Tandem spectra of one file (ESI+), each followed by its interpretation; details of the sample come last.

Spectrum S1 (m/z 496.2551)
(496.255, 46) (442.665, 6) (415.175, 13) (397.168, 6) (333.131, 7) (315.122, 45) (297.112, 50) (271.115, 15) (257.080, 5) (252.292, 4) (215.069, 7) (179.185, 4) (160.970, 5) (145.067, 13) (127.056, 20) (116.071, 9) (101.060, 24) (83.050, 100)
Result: Small ions: 116.071 C5H10NO2+, 101.060 C5H9O2+, 83.050 C5H7O+. tR 1.9 min.

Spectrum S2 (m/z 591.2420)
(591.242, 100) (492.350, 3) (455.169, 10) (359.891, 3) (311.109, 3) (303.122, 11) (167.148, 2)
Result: Ion formula probably C28H40NaO12+. tR 1.9 min.
Assigned peaks: 311.109 C22H15O2+ | 591.242 precursor

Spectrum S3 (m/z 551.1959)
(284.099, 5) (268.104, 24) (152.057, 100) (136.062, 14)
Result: Ion formula probably C22H32N4NaO11+. Another ion of the same compound would help confirm this. tR 2.3 min.
Assigned peaks: 268.104 C9H18NO8+

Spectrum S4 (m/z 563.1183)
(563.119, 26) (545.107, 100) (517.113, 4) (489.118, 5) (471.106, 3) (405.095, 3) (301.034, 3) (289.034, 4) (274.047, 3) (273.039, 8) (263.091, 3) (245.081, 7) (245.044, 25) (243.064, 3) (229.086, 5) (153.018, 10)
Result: Ion C29H23O12+, likely [M+H]+ of C29H22O12; structure open. tR 4.1 min.
Assigned peaks: 153.018 C7H5O4+ | 229.086 C14H13O3+ | 245.044 C13H9O5+ | 245.081 C14H13O4+ | 273.039 C14H9O6+ | 289.034 C14H9O7+ | 489.118 C27H21O9+ | 517.113 C28H21O10+ | 545.107 C29H21O11+ | 563.119 precursor

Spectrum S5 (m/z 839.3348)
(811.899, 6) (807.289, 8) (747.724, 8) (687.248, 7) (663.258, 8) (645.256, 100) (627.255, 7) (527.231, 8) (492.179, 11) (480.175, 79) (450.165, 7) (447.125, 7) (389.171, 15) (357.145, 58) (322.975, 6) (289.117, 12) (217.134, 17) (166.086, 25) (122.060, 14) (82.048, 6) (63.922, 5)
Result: Ion C41H51N4O15+, likely [M+H]+ of C41H50N4O15; structure open. Class: Tetrapyrroles and derivatives. tR 4.2 min.
Possible structures for C41H50N4O15 [M+H]+ (probability): Ep-PxB-2, COC(=O)C1C(=O)c2c([nH]c(Cc3[nH]c(C=O)c(C)c3CCOC3OC(CO)C(O)C(O)C3O)c2C)C1c1[nH]c(C=C2NC(=O)C(C(O)CO)=C2C)c(C)c1CCC(=O)O: 0.11 | something else: 0.89
Assigned peaks: 122.060 C7H8NO+ | 166.086 C9H12NO2+ | 217.134 C13H17N2O+ | 289.117 C15H17N2O4+ | 357.145 C19H21N2O5+ | 389.171 C20H25N2O6+ | 450.165 C24H24N3O6+ | 480.175 C25H26N3O7+ | 627.255 C32H39N2O11+ | 687.248 C32H39N4O13+

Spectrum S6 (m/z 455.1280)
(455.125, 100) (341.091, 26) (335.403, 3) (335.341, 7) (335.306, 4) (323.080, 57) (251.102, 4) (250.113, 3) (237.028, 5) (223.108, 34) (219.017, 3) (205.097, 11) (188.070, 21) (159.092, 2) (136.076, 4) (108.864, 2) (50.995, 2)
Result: Candidate ion formulas, none certain: C23H23N2O6S+ (score 0.10, explains 80%). tR 4.2 min.

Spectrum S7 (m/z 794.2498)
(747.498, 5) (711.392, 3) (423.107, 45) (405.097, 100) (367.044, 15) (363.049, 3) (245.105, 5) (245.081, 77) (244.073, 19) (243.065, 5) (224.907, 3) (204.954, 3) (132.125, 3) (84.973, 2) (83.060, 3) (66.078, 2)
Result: Ion formula probably C36H44NO19+. Another ion of the same compound would help confirm this. tR 4.5 min.
Assigned peaks: 243.065 C14H11O4+ | 244.073 C14H12O4+• | 245.081 C14H13O4+ | 367.044 C19H11O8+ | 405.097 C23H17O7+ | 423.107 C23H19O8+

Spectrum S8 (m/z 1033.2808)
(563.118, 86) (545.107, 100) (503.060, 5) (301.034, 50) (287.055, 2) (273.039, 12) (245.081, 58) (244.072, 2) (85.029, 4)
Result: Ion formula probably C45H54NaO26+. Another ion of the same compound would help confirm this. Much of the strong signal is not assigned to this ion. tR 4.6 min.

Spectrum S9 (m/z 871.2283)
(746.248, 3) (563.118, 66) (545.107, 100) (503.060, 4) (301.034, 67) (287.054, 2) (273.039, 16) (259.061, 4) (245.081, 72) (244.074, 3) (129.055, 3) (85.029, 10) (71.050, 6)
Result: Ion formula probably C40H48NaO16S2+. Another ion of the same compound would help confirm this. tR 4.6 min.
Assigned peaks: 71.050 C4H7O+ | 85.029 C4H5O2+ | 245.081 C14H13O4+

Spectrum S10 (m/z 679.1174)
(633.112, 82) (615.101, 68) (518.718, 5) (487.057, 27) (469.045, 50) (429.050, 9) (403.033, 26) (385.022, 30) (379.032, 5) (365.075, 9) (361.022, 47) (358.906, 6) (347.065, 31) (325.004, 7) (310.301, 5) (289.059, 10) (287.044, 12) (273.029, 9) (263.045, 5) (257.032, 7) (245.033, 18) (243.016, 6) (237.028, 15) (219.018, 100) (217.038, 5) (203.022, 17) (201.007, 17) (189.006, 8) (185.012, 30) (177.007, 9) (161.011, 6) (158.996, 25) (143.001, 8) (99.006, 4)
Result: Mass differences fit CH2O2 to 633.112, CH2O2 + H2O to 615.101. tR 4.6 min.

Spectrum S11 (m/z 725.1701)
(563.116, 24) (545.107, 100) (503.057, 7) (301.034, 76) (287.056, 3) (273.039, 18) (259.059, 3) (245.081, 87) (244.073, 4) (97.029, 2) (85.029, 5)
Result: Mass differences fit C6H10O5 to 563.116, C6H12O6 to 545.107. Candidate ion formulas, none certain: C33H34NaO17+ (score 0.50, explains 90%). tR 4.6 min.

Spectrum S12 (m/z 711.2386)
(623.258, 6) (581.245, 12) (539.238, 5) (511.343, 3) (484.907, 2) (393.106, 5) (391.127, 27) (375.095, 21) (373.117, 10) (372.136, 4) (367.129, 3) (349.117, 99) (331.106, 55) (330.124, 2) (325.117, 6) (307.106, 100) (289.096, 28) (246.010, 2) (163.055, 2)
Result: Ion formula probably C31H42NaO17+. What was isolated is the M+2 isotope of that ion. tR 4.7 min.

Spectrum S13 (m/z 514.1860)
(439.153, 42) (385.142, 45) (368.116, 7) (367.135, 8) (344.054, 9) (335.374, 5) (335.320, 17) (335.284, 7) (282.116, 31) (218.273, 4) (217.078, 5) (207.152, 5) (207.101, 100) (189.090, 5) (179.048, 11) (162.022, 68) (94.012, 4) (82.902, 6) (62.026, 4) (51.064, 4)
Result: Mass differences fit C2H5NO2 to 439.153, C5H7NO3 to 385.142. tR 4.9 min.

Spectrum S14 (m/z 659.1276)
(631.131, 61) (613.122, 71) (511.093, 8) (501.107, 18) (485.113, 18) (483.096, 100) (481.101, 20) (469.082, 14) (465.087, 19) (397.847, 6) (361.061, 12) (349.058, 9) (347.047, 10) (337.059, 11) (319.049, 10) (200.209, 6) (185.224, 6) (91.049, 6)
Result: Mass differences fit CH2O2 to 613.122, C6H8O6 to 483.096. Candidate ion formulas, none certain: C27H31O17S+ (score 0.19, explains 87%). tR 4.9 min.

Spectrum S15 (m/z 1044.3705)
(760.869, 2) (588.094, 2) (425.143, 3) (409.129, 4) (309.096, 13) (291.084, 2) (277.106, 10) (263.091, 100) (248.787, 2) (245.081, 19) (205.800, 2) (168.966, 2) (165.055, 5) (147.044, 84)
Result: Ion formula probably C50H62NO23+. tR 5.0 min.
Assigned peaks: 147.044 C9H7O2+ | 165.055 C9H9O3+ | 245.081 C14H13O4+ | 263.091 C14H15O5+ | 277.106 C15H17O5+ | 309.096 C15H17O7+ | 409.129 C23H21O7+

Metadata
Sample origin: Levisticum officinale
Instrument: Orbitrap Fusion
Material: stem
Setting: botanical garden, adult live plants
Project: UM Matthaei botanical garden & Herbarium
